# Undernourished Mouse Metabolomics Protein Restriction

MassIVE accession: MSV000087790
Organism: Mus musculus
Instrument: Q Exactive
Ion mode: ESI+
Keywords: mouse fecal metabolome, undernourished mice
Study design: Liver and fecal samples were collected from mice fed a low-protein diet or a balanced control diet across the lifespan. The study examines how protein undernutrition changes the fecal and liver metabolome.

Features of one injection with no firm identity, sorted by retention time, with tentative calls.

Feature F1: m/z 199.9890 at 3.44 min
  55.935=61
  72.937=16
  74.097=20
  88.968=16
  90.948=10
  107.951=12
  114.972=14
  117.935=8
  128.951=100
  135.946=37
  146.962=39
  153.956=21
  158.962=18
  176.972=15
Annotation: Likely inorganic or metal-containing ion.

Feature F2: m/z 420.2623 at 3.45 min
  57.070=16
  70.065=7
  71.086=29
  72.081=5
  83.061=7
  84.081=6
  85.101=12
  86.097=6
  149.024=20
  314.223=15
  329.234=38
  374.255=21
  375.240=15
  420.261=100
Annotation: Ion formula probably C21H34N5O4+.
Fragment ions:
420.261 = precursor
375.240 = C20H31N4O3+ (CH3NO lost)
374.255 = C20H32N5O2+ (CH2O2 lost)
329.234 = C19H29N4O+ (C2H5NO3 lost)
149.024 = C8H5O3+
86.097 = C5H12N+
85.101 = C6H13+
84.081 = C5H10N+
83.061 = C4H7N2+
72.081 = C4H10N+
71.086 = C5H11+
70.065 = C4H8N+
57.070 = C4H9+

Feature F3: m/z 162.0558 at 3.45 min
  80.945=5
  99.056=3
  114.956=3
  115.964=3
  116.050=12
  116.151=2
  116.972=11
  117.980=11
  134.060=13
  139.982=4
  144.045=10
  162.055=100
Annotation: The ion is C9H8NO2+. This scan alone may not settle the call.

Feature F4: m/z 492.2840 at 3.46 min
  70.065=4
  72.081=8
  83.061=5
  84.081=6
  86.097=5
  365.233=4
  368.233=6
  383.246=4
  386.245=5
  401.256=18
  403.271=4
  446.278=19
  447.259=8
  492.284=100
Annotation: Ion formula probably C24H38N5O6+. This scan alone may not settle the call.
Fragment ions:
492.284 = precursor
447.259 = C23H35N4O5+ (CH3NO lost)
446.278 = C23H36N5O4+ (CH2O2 lost)
403.271 = C22H35N4O3+ (C2H3NO3 lost)
401.256 = C22H33N4O3+ (C2H5NO3 lost)
86.097 = C5H12N+
84.081 = C5H10N+
83.061 = C4H7N2+
72.081 = C4H10N+
70.065 = C4H8N+

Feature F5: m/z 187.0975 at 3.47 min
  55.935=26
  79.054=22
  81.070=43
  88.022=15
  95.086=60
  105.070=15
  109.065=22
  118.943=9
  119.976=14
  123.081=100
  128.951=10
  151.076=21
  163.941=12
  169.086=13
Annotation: C9H15O4+; most likely C9H14O4 as [M+H]+. No structure assigned. This scan alone may not settle the call.
Fragment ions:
169.086 = C9H13O3+ (H2O lost)
151.076 = C9H11O2+ (2 H2O lost)
123.081 = C8H11O+ (CH2O2 + H2O lost)
109.065 = C7H9O+ (C2H6O3 lost)
105.070 = C8H9+ (CH6O4 lost)
95.086 = C7H11+ (C2H4O4 lost)
81.070 = C6H9+
79.054 = C6H7+

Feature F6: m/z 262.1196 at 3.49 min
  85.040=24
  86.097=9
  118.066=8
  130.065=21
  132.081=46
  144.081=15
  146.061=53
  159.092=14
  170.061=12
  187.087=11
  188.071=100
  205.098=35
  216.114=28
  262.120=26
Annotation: Tentatively Glycyl-tryptophan, NCC(=O)NC(Cc1c[nH]c2ccccc12)C(=O)O or a related isomer (C13H15N3O3, [M+H]+). Class: Carboxylic acids and derivatives.
Fragment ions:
262.120 = precursor
216.114 = C12H14N3O+ (CH2O2 lost)
205.098 = C11H13N2O2+ (C2H3NO lost)
188.071 = C11H10NO2+ (C2H6N2O lost)
187.087 = C11H11N2O+ (C2H5NO2 lost)
170.061 = C11H8NO+ (C2H8N2O2 lost)
159.092 = C10H11N2+
146.061 = C9H8NO+
144.081 = C10H10N+
132.081 = C9H10N+
130.065 = C9H8N+
118.066 = C8H8N+
86.097 = C5H12N+
85.040 = C3H5N2O+
Chance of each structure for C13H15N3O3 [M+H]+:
0.67 Glycyl-tryptophan, NCC(=O)NC(Cc1c[nH]c2ccccc12)C(=O)O
0.33 other

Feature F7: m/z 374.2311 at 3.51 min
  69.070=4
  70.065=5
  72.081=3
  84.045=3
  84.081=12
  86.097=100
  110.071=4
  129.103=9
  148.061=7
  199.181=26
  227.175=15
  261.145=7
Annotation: Tentatively Ile-Ile-Glu, CCC(C)C(N)C(=O)NC(C(=O)NC(CCC(=O)O)C(=O)O)C(C)CC or a related isomer (C17H31N3O6, [M+H]+).
Fragment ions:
261.145 = C11H21N2O5+
227.175 = C12H23N2O2+
199.181 = C11H23N2O+
148.061 = C5H10NO4+
129.103 = C6H13N2O+
110.071 = C5H8N3+
86.097 = C5H12N+
84.081 = C5H10N+
70.065 = C4H8N+
69.070 = C5H9+
Chance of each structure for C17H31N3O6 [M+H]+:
0.17 Ile-Ile-Glu, CCC(C)C(N)C(=O)NC(C(=O)NC(CCC(=O)O)C(=O)O)C(C)CC
0.10 Leu-Leu-Glu, CC(C)CC(N)C(=O)NC(CC(C)C)C(=O)NC(CCC(=O)O)C(=O)O
0.07 Ile-Leu-Glu, CCC(C)C(N)C(=O)NC(CC(C)C)C(=O)NC(CCC(=O)O)C(=O)O
0.05 Leu-Ile-Glu, CCC(C)C(NC(=O)C(N)CC(C)C)C(=O)NC(CCC(=O)O)C(=O)O
0.61 other

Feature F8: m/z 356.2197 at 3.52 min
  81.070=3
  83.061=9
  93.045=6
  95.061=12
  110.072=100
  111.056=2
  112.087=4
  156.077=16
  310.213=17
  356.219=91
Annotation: C17H30N3O5+; most likely C17H29N3O5 as [M+H]+. No structure assigned. Class: Carboxylic acids and derivatives.
Fragment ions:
356.219 = precursor
310.213 = C16H28N3O3+ (CH2O2 lost)
156.077 = C6H10N3O2+
110.072 = C5H8N3+
95.061 = C5H7N2+
93.045 = C5H5N2+
83.061 = C4H7N2+

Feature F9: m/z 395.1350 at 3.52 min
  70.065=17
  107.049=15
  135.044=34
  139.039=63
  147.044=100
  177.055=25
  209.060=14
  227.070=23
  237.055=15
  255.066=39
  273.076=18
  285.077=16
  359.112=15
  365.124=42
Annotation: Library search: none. No confident formula. Losses from the precursor: CH2O to 365.124, 2 H2O to 359.112. By mass alone: 70.065 C4H8N+. Commonly read as 70.065 (proline immonium), though other structures fit.

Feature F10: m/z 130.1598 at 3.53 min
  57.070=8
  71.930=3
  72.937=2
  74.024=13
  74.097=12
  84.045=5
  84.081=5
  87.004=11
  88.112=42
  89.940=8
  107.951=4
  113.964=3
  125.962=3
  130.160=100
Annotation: The ion is C8H20N+. This scan alone may not settle the call.
Fragment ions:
130.160 = precursor
88.112 = C5H14N+ (C3H6 lost)
74.097 = C4H12N+ (C4H8 lost)
57.070 = C4H9+ (C4H11N lost)

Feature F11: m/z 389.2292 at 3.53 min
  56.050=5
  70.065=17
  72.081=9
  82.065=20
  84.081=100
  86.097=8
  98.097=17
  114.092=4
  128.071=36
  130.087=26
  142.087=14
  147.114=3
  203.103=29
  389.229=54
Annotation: C18H33N2O7+; most likely C18H32N2O7 as [M+H]+. No structure assigned. Class: Carboxylic acids and derivatives. This scan alone may not settle the call.
Fragment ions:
389.229 = precursor
203.103 = C8H15N2O4+
142.087 = C7H12NO2+
130.087 = C6H12NO2+
128.071 = C6H10NO2+
98.097 = C6H12N+
86.097 = C5H12N+
84.081 = C5H10N+
82.065 = C5H8N+
72.081 = C4H10N+
70.065 = C4H8N+
56.050 = C3H6N+

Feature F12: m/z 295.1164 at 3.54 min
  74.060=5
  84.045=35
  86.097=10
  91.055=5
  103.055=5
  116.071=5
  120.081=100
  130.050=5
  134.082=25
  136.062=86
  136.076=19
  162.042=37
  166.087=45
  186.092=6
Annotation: Ion formula probably C11H15N6O4+.
Fragment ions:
162.042 = C6H4N5O+
136.076 = C8H10NO+
134.082 = C5H12NO3+
130.050 = C5H8NO3+
120.081 = C8H10N+
116.071 = C5H10NO2+
91.055 = C7H7+
86.097 = C5H12N+
84.045 = C4H6NO+
74.060 = C3H8NO+

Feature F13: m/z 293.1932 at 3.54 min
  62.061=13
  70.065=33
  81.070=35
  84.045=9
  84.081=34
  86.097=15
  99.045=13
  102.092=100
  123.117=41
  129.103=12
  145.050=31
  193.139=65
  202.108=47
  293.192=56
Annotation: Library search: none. No confident formula. By mass alone: 123.117 C9H15+, 86.097 C5H12N+, 84.081 C5H10N+, 84.045 C4H6NO+, 81.070 C6H9+, 70.065 C4H8N+, 62.061 C2H8NO+. Commonly read as 86.097 (leucine or isoleucine immonium), 84.081 (lysine or pipecolate immonium), 70.065 (proline immonium), though other structures fit.

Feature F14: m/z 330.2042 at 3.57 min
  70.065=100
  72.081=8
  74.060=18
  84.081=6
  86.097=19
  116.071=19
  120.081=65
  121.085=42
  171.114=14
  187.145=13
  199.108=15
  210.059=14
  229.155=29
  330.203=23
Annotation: Tentatively Ile-Thr-Pro, CCC(C)C(N)C(=O)NC(C(=O)N1CCCC1C(=O)O)C(C)O or a related isomer (C15H27N3O5, [M+H]+).
Fragment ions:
330.203 = precursor
229.155 = C11H21N2O3+
199.108 = C9H15N2O3+
187.145 = C9H19N2O2+
171.114 = C8H15N2O2+
120.081 = C8H10N+
116.071 = C5H10NO2+
86.097 = C5H12N+
84.081 = C5H10N+
74.060 = C3H8NO+
72.081 = C4H10N+
70.065 = C4H8N+

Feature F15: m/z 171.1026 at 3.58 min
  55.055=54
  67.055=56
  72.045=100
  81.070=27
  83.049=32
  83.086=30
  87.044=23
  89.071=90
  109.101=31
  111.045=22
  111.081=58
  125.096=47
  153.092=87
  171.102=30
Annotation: C9H15O3+; most likely C9H14O3 as [M+H]+. No structure assigned.
Fragment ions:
171.102 = precursor
153.092 = C9H13O2+ (H2O lost)
125.096 = C8H13O+ (CH2O2 lost)
111.081 = C7H11O+ (C2H4O2 lost)
111.045 = C6H7O2+ (C3H8O lost)
109.101 = C8H13+ (CH2O3 lost)
87.044 = C4H7O2+ (C5H8O lost)
83.086 = C6H11+ (C3H4O3 lost)
83.049 = C5H7O+ (C4H8O2 lost)
81.070 = C6H9+ (C3H6O3 lost)
67.055 = C5H7+
55.055 = C4H7+

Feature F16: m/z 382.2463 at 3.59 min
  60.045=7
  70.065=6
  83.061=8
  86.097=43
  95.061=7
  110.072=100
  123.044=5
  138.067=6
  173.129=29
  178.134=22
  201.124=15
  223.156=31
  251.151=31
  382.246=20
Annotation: Tentatively CCC(C)C(NC(=O)C(NC(=O)C(N)Cc1cnc[nH]1)C(C)CC)C(=O)O or a related isomer (C18H31N5O4, [M+H]+). Class: Polypeptides.
Fragment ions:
382.246 = precursor
251.151 = C12H19N4O2+
223.156 = C11H19N4O+
201.124 = C9H17N2O3+
178.134 = C10H16N3+
173.129 = C8H17N2O2+
138.067 = C6H8N3O+
123.044 = C7H7O2+
110.072 = C5H8N3+
95.061 = C5H7N2+
86.097 = C5H12N+
83.061 = C4H7N2+
70.065 = C4H8N+
60.045 = C2H6NO+
Chance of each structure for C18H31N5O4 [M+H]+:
0.06 CCC(C)C(NC(=O)C(NC(=O)C(N)Cc1cnc[nH]1)C(C)CC)C(=O)O
0.05 CC(C)CC(NC(=O)C(CC(C)C)NC(=O)C(N)Cc1cnc[nH]1)C(=O)O
0.04 CCC(C)C(NC(=O)C(CC(C)C)NC(=O)C(N)Cc1cnc[nH]1)C(=O)O
0.04 CCC(C)C(NC(=O)C(N)Cc1cnc[nH]1)C(=O)NC(CC(C)C)C(=O)O
0.81 other

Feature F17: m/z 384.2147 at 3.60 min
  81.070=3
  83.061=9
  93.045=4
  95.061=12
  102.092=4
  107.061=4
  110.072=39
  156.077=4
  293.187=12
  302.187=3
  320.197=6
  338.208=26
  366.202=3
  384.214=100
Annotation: Ion formula probably C18H30N3O6+. This scan alone may not settle the call.
Fragment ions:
384.214 = precursor
366.202 = C18H28N3O5+ (H2O lost)
338.208 = C17H28N3O4+ (CH2O2 lost)
320.197 = C17H26N3O3+ (CH2O2 + H2O lost)
302.187 = C17H24N3O2+ (CH6O4 lost)
293.187 = C16H25N2O3+ (C2H5NO3 lost)
156.077 = C6H10N3O2+
110.072 = C5H8N3+
107.061 = C6H7N2+
102.092 = C5H12NO+
95.061 = C5H7N2+
93.045 = C5H5N2+
83.061 = C4H7N2+
81.070 = C6H9+

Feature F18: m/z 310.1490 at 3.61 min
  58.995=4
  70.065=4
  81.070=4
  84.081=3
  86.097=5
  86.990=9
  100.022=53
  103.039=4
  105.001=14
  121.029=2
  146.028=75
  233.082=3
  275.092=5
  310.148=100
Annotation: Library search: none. Ranked ion formulas (unconfirmed): C16H24NO3S+ 0.54. If right, neutral C16H23NO3S, [M+H]+. Assuming C16H24NO3S+: assigned ions: 146.028 C5H8NO2S+, 105.001 C3H5O2S+, 103.039 C4H7O3+, 100.022 C4H6NS+, 86.990 C3H3OS+, 86.097 C5H12N+, 84.081 C5H10N+, 81.070 C6H9+, 70.065 C4H8N+, 58.995 C2H3S+.

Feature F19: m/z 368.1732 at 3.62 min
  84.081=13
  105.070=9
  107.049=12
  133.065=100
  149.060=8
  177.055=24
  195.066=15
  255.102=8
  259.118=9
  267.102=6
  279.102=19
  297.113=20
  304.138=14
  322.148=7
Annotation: C18H26NO7+; most likely C18H22O7 as [M+NH4]+. No structure assigned. This scan alone may not settle the call.
Fragment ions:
304.138 = C13H22NO7+ (C5H4 lost)
297.113 = C18H17O4+ (H9NO3 lost)
279.102 = C18H15O3+ (H11NO4 lost)
267.102 = C17H15O3+
259.118 = C12H19O6+
255.102 = C16H15O3+
195.066 = C10H11O4+
177.055 = C10H9O3+
149.060 = C9H9O2+
133.065 = C9H9O+
107.049 = C7H7O+
105.070 = C8H9+
Chance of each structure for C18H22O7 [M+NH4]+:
0.17 Oc1ccc(C(O)C(O)COCC(O)C(O)c2ccc(O)cc2)cc1
0.83 other

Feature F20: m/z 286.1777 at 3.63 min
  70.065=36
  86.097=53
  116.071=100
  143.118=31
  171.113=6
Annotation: C13H24N3O4+; most likely C13H23N3O4 as [M+H]+. No structure assigned. Class: Carboxylic acids and derivatives. This scan alone may not settle the call.
Fragment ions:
171.113 = C8H15N2O2+
143.118 = C7H15N2O+
116.071 = C5H10NO2+
86.097 = C5H12N+
70.065 = C4H8N+
Chance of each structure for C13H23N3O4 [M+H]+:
0.37 Gly-Ile-Pro, CCC(C)C(NC(=O)CN)C(=O)N1CCCC1C(=O)O
0.03 Gly-Leu-Pro, CC(C)CC(NC(=O)CN)C(=O)N1CCCC1C(=O)O
0.60 other

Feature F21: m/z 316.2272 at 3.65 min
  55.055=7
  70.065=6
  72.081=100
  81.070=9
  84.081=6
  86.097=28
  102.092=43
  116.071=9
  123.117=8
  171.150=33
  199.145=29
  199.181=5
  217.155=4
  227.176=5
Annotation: Ion formula probably C15H30N3O4+. This scan alone may not settle the call.
Fragment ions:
227.176 = C12H23N2O2+ (C3H7NO2 lost)
217.155 = C10H21N2O3+ (C5H9NO lost)
199.181 = C11H23N2O+
199.145 = C10H19N2O2+
171.150 = C9H19N2O+
123.117 = C9H15+
116.071 = C5H10NO2+
102.092 = C5H12NO+
86.097 = C5H12N+
84.081 = C5H10N+
81.070 = C6H9+
72.081 = C4H10N+
70.065 = C4H8N+
55.055 = C4H7+

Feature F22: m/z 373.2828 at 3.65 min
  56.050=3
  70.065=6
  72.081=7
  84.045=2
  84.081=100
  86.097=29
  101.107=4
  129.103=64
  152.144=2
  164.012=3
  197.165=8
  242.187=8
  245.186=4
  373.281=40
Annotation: Tentatively Lys-Ile-Leu, CCC(C)C(NC(=O)C(N)CCCCN)C(=O)NC(CC(C)C)C(=O)O or a related isomer (C18H36N4O4, [M+H]+). Class: Polypeptides. This scan alone may not settle the call.
Fragment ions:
373.281 = precursor
245.186 = C12H25N2O3+
242.187 = C12H24N3O2+
197.165 = C11H21N2O+
129.103 = C6H13N2O+
86.097 = C5H12N+
84.081 = C5H10N+
72.081 = C4H10N+
70.065 = C4H8N+

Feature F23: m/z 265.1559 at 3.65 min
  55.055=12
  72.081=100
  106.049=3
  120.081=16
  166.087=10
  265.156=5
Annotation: Likely Valylphenylalanine, CC(C)C(N)C(=O)NC(Cc1ccccc1)C(=O)O or a close isomer (C14H20N2O3, [M+H]+). Class: Carboxylic acids and derivatives.
Fragment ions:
265.156 = precursor
166.087 = C9H12NO2+ (C5H9NO lost)
120.081 = C8H10N+
72.081 = C4H10N+
55.055 = C4H7+
Chance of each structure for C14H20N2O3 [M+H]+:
0.77 Valylphenylalanine, CC(C)C(N)C(=O)NC(Cc1ccccc1)C(=O)O
0.23 other

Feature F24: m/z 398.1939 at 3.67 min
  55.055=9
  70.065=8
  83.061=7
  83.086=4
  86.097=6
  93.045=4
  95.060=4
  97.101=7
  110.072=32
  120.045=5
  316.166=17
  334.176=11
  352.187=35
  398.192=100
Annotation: Ion formula probably C18H28N3O7+. Another ion of the same compound would help confirm this.
Fragment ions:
398.192 = precursor
352.187 = C17H26N3O5+ (CH2O2 lost)
334.176 = C17H24N3O4+ (CH2O2 + H2O lost)
316.166 = C17H22N3O3+ (CH6O4 lost)
120.045 = C7H6NO+
110.072 = C5H8N3+
97.101 = C7H13+
95.060 = C5H7N2+
93.045 = C5H5N2+
86.097 = C5H12N+
83.086 = C6H11+
83.061 = C4H7N2+
70.065 = C4H8N+
55.055 = C4H7+

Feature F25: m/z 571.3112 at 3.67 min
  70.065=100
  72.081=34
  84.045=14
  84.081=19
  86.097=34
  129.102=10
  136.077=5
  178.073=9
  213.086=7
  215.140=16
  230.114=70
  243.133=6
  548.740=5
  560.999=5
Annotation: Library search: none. No confident formula. By mass alone: 86.097 C5H12N+, 84.081 C5H10N+, 84.045 C4H6NO+, 72.081 C4H10N+, 70.065 C4H8N+. Commonly read as 86.097 (leucine or isoleucine immonium), 84.081 (lysine or pipecolate immonium), 70.065 (proline immonium), though other structures fit.

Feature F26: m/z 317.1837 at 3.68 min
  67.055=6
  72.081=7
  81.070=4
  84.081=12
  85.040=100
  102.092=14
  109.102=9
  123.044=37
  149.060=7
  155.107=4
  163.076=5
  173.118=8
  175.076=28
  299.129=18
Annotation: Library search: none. No confident formula. By mass alone: 109.102 C8H13+, 85.040 C3H5N2O+, 84.081 C5H10N+, 72.081 C4H10N+, 67.055 C5H7+.

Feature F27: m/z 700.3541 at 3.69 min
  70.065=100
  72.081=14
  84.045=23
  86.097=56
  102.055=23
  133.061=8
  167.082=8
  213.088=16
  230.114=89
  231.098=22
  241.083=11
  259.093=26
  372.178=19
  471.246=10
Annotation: C30H50N7O12+; most likely C30H49N7O12 as [M+H]+. No structure assigned. Class: Carboxylic acids and derivatives. This scan alone may not settle the call.
Fragment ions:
167.082 = C8H11N2O2+
133.061 = C4H9N2O3+
102.055 = C4H8NO2+
86.097 = C5H12N+
84.045 = C4H6NO+
72.081 = C4H10N+
70.065 = C4H8N+
Chance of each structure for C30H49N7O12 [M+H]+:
0.43 CCC(C)C(NC(=O)C(CCC(=O)O)NC(=O)C(N)CCC(=O)O)C(=O)NC(C(=O)N1CCCC1C(=O)NC(CC(N)=O)C(=O)O)C(C)C
0.57 other

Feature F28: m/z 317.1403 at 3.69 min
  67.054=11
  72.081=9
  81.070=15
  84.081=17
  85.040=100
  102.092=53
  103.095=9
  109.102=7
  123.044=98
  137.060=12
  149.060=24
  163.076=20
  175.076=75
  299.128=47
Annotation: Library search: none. Ranked ion formulas (unconfirmed): C12H22N4O4P+ 0.09. Losses from the precursor: H2O to 299.128. By mass alone: 109.102 C8H13+, 85.040 C3H5N2O+, 84.081 C5H10N+, 81.070 C6H9+, 72.081 C4H10N+, 67.054 C5H7+. Commonly read as 84.081 (lysine or pipecolate immonium), though other structures fit.

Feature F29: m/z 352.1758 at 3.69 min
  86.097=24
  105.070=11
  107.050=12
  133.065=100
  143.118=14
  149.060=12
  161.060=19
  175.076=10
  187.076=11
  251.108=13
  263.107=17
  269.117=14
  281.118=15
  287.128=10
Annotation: Ion formula probably C18H26NO6+.
Fragment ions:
287.128 = C17H19O4+ (CH7NO2 lost)
281.118 = C18H17O3+ (H9NO3 lost)
269.117 = C17H17O3+ (CH9NO3 lost)
263.107 = C18H15O2+ (H11NO4 lost)
251.108 = C17H15O2+
187.076 = C12H11O2+
175.076 = C11H11O2+
161.060 = C10H9O2+
149.060 = C9H9O2+
133.065 = C9H9O+
107.050 = C7H7O+
105.070 = C8H9+
